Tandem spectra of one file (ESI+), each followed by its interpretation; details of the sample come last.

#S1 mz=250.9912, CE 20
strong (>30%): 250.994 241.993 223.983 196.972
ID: Reads as inorganic or metal-containing ion. (p = 0.80). tR 2035 s.

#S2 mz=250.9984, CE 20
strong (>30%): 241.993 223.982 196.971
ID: Reads as inorganic or metal-containing ion. This scan alone may not settle the call. (p = 0.78). tR 1905 s.

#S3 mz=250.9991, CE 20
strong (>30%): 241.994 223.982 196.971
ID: Reads as inorganic or metal-containing ion. This scan alone may not settle the call. (p = 0.78). tR 1964 s.

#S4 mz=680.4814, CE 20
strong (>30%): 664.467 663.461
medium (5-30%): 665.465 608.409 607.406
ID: [M+NH4]+ of C42H63O4P; a weak lead is Tris(2,4-di-tert-butylphenyl)phosphate, CC(C)(C)c1ccc(OP(=O)(Oc2ccc(C(C)(C)C)cc2C(C)(C)C)Oc2ccc(C(C)(C)C)cc2C(C)(C)C)c(C(C)(C)C)c1 or something close to it. The call may need more than this one scan. (p = 0.51). tR 1953 s.
Structure candidates for C42H63O4P [M+NH4]+, most likely first: 0.34 Tris(2,4-di-tert-butylphenyl)phosphate, CC(C)(C)c1ccc(OP(=O)(Oc2ccc(C(C)(C)C)cc2C(C)(C)C)Oc2ccc(C(C)(C)C)cc2C(C)(C)C)c(C(C)(C)C)c1; 0.66 something else

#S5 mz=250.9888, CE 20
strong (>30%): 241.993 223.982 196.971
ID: Reads as inorganic or metal-containing ion. (p = 0.80). tR 2068 s.

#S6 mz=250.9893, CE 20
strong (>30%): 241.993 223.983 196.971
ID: Reads as inorganic or metal-containing ion. (p = 0.80). tR 2072 s.

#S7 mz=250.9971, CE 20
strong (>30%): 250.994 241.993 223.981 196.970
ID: Reads as inorganic or metal-containing ion. (p = 0.80). tR 1923 s.

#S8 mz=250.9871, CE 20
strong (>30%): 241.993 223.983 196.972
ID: Reads as inorganic or metal-containing ion. (p = 0.80). tR 2081 s.

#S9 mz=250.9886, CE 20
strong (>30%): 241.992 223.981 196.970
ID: Reads as inorganic or metal-containing ion. (p = 0.80). tR 2087 s.

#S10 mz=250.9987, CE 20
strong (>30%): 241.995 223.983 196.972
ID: Reads as inorganic or metal-containing ion. This scan alone may not settle the call. (p = 0.78). tR 1920 s.

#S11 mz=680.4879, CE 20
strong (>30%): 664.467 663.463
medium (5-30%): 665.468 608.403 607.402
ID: Neutral losses: NH3 to 663.463. Ion formula probably C42H67NO4P+. tR 2061 s.

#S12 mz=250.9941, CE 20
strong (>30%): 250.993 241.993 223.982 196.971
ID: Reads as inorganic or metal-containing ion. (p = 0.80). tR 2010 s.

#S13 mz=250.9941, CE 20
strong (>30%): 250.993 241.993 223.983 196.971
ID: Reads as inorganic or metal-containing ion. (p = 0.80). tR 2047 s.

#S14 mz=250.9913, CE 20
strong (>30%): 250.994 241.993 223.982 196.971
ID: Reads as inorganic or metal-containing ion. (p = 0.80). tR 1932 s.

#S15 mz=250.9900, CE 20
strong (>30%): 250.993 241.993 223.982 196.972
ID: Reads as inorganic or metal-containing ion. (p = 0.80). tR 2025 s.

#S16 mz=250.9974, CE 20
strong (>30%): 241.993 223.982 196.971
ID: Reads as inorganic or metal-containing ion. This scan alone may not settle the call. (p = 0.74). tR 2064 s.

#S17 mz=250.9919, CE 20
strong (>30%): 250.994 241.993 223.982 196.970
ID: Reads as inorganic or metal-containing ion. (p = 0.80). tR 2000 s.

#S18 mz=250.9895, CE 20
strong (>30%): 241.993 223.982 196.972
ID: Reads as inorganic or metal-containing ion. (p = 0.80). tR 1995 s.

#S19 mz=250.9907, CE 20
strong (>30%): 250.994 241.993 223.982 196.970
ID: Reads as inorganic or metal-containing ion. (p = 0.80). tR 1970 s.

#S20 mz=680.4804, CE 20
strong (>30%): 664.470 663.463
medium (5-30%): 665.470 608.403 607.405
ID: Ion formula probably C42H67NO4P+. The call may need more than this one scan. tR 2005 s.

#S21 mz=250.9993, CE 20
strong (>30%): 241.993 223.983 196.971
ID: Reads as inorganic or metal-containing ion. This scan alone may not settle the call. (p = 0.78). tR 1916 s.

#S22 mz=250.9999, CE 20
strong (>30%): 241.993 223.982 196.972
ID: Reads as inorganic or metal-containing ion. This scan alone may not settle the call. (p = 0.78). tR 1925 s.

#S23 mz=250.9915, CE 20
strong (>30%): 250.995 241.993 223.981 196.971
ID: Reads as inorganic or metal-containing ion. (p = 0.80). tR 2084 s.

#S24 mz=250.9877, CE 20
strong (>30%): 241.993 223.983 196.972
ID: Reads as inorganic or metal-containing ion. (p = 0.80). tR 1972 s.

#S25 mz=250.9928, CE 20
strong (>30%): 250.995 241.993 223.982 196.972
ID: Reads as inorganic or metal-containing ion. (p = 0.80). tR 1937 s.

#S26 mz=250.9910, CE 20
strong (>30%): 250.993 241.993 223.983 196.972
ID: Reads as inorganic or metal-containing ion. (p = 0.80). tR 1912 s.

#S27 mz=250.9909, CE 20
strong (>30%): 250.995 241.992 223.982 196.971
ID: Reads as inorganic or metal-containing ion. (p = 0.80). tR 2053 s.

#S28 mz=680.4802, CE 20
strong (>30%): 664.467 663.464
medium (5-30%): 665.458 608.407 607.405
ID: Ion formula probably C42H67NO4P+. The call may need more than this one scan. tR 2052 s.

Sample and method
Organism or sample type: Homo sapiens
Acquired on: Bruker Impact II QqTOF
Preparation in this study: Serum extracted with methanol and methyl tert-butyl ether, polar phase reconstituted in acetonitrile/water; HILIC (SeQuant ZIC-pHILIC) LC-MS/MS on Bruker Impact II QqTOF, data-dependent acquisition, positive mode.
This injection: clinical group: decompensated NAFLD-related cirrhosis; material: serum; method: HILIC; SeQuant ZIC-pHILIC Column; Bruker Impact II QqTOF; chromatography: HILIC; SeQuant ZIC-pHILIC Column
Project: Cirrhosis-related metabolomics study
Repository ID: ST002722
